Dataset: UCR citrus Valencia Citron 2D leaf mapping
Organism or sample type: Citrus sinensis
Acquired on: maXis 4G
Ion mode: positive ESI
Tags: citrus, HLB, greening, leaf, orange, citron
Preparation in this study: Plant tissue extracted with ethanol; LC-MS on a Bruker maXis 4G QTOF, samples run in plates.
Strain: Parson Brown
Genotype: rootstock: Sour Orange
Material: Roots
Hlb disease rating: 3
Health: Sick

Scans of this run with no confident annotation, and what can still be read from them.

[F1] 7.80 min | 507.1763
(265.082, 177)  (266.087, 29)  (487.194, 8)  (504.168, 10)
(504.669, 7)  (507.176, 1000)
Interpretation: Ion formula probably C30H28NaO6+. This scan alone may not settle the call.
Peak assignments: 507.176 precursor; 265.082 C15H14NaO3+

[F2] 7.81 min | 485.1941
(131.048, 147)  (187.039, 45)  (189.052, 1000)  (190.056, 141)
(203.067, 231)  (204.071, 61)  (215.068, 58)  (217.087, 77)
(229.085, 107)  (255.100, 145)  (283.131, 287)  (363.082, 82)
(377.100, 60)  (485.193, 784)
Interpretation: C30H29O6+; most likely C30H28O6 as [M+H]+. No structure assigned. Class: Coumarins and derivatives.
Peak assignments: 485.193 precursor; 377.100 C22H17O6+; 283.131 C18H19O3+; 255.100 C16H15O3+; 229.085 C14H13O3+; 217.087 C13H13O3+; 215.068 C13H11O3+; 189.052 C11H9O3+; 187.039 C11H7O3+; 131.048 C9H7O+

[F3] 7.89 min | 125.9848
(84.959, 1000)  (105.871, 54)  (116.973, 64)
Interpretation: Likely calcium adduct ion: CaC3H4NO2+. This scan alone may not settle the call.
